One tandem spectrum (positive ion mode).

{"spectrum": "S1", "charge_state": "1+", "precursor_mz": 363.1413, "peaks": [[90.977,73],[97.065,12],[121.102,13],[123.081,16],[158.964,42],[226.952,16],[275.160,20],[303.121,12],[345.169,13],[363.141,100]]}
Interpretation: Tentative composition C17H24NaO7+. Eluted at 7.6 min.

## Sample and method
Acquired on: Q Exactive
This injection: run type: blank; method: IODA acquisition, positive mode
Title: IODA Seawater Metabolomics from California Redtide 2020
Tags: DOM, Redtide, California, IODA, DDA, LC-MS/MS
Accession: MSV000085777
